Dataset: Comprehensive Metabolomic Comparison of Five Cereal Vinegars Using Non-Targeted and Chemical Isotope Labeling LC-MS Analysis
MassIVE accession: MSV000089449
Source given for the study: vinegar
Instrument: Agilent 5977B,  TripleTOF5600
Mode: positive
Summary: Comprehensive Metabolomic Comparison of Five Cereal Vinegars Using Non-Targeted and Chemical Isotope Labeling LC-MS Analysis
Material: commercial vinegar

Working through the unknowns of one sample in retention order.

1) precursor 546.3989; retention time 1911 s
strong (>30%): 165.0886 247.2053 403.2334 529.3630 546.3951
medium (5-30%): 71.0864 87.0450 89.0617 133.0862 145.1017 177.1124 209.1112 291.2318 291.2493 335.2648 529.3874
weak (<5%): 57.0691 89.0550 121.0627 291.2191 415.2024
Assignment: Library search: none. Formula: undetermined. Small ions: 145.1017 C11H13+, 87.0450 C4H7O2+, 71.0864 C5H11+.

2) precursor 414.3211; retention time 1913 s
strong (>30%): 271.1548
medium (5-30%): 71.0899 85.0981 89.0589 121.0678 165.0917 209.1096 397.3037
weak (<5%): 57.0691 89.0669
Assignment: Likely formula C23H40O5 ([M+NH4]+, ion C23H44NO5+). A better scan would help confirm this. Estimated probability 0.93.
Annotated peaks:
- 57.0691 C4H9+
- 165.0917 C10H13O2+
- 271.1548 C14H23O5+
Possible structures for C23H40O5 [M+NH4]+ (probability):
- CCCCCCC(C)(C)c1ccc(OCCOCCOCCOCCO)cc1 (0.31)
- nonoxynol 4, CCCCCCCCCc1ccc(OCCOCCOCCOCCO)cc1 (0.05)
- not listed (0.64)

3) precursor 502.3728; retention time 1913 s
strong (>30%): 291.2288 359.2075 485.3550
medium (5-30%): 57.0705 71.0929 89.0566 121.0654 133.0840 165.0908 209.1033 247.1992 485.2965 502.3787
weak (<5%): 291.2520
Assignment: Tentative composition C27H52NO7+. A better scan would help confirm this. Some main peaks are unassigned, so the spectrum may be mixed.

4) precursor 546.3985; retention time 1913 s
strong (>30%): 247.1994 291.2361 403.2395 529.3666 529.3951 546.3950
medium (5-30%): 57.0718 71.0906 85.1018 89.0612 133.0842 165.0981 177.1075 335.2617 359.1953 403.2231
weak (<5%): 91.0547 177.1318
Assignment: Ion formula C29H56NO8+; adduct and structure open. A better scan would help confirm this.

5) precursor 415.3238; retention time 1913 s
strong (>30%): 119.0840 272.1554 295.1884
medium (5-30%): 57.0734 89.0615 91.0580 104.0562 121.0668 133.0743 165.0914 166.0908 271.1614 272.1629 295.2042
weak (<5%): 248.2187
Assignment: Tentative composition C23H44NO5+. The selected precursor is its M+1 isotope peak.

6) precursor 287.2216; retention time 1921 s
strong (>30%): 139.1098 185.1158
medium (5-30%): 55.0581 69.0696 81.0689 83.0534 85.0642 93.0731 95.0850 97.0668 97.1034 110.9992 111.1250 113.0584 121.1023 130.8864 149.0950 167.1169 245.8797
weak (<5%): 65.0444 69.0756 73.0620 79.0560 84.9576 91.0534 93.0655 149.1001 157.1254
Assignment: Tentative composition C16H31O4+. A better scan would help confirm this.

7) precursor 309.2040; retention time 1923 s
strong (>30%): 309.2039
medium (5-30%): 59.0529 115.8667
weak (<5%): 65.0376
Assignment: Ion formula C16H30NaO4+; adduct and structure open. This ion alone may not settle the call.

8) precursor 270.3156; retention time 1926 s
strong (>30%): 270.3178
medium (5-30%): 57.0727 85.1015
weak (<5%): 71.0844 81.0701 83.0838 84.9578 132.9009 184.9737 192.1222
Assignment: Tentative composition C18H40N+. The call may need more than this one scan.

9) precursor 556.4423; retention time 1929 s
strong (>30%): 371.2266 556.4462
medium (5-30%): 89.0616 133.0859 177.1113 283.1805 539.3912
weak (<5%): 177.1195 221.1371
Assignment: Tentatively Octaethylene glycol monododecyl ether, CCCCCCCCCCCCOCCOCCOCCOCCOCCOCCOCCOCCO or a related isomer (C28H58O9, [M+NH4]+). Likely class: Organooxygen compounds. Estimated probability 0.70.
Annotated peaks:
- 133.0859 C6H13O3+
- 177.1113 C8H17O4+
- 283.1805 C15H25NO4+•
- 371.2266 C16H35O9+
- 556.4462 C28H62NO9+ (precursor)
Possible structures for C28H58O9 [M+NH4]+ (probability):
- Octaethylene glycol monododecyl ether, CCCCCCCCCCCCOCCOCCOCCOCCOCCOCCOCCOCCO (0.70)
- not listed (0.30)

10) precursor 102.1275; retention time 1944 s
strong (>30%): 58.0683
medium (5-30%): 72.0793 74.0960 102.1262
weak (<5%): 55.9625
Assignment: Tentative composition C6H16N+. The call may need more than this one scan. Some main peaks are unassigned, so the spectrum may be mixed.

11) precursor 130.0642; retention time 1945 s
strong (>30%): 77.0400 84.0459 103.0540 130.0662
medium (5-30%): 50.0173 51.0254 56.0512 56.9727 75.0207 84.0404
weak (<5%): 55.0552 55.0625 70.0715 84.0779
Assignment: Tentative composition C9H8N+. A better scan would help confirm this.

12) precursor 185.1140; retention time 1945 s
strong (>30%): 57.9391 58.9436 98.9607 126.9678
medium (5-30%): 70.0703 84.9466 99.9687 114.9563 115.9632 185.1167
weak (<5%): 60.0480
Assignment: Reads as inorganic or metal-containing ion. Estimated probability 0.80.

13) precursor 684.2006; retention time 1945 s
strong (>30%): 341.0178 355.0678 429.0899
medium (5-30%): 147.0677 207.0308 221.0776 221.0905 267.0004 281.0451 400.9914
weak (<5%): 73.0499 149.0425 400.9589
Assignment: Reads as siloxane background ion. Estimated probability 0.95.

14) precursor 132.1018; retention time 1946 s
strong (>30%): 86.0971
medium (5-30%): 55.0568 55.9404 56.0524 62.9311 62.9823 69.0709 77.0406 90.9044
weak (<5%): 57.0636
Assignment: Likely formula C6H13NO2 ([M+H]+, ion C6H14NO2+). Likely class: Carboxylic acids and derivatives. A better scan would help confirm this. Estimated probability 0.93.
Annotated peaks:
- 69.0709 C5H9+
- 86.0971 C5H12N+
Possible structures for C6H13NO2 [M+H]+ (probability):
- Leucine, CC(C)CC(N)C(=O)O (0.48)
- Isoleucine, CCC(C)C(N)C(=O)O (0.09)
- Norleucine, CCCCC(N)C(=O)O (0.06)
- not listed (0.37)

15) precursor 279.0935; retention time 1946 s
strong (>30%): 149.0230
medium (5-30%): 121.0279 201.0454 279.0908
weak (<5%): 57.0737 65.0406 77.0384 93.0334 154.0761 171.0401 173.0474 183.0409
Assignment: Ion formula C18H16OP+; adduct and structure open. Some main peaks are unassigned, so the spectrum may be mixed.

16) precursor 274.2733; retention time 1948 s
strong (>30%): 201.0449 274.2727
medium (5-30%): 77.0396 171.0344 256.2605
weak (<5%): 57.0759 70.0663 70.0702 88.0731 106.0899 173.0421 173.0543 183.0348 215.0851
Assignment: Tentative composition C16H36NO2+. The call may need more than this one scan.

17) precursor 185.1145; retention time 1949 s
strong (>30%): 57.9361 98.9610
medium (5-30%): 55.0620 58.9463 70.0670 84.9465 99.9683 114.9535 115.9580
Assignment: Reads as inorganic or metal-containing ion. Estimated probability 0.80.

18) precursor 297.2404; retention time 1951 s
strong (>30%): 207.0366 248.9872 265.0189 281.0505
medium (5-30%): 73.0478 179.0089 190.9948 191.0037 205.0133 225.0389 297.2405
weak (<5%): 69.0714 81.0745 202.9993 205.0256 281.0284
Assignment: Reads as siloxane background ion. Estimated probability 0.95.

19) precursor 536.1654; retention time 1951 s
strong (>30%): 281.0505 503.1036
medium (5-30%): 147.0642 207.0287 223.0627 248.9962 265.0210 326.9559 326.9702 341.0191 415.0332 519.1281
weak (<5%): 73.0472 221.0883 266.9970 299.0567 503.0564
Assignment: Reads as siloxane background ion. Estimated probability 0.95.
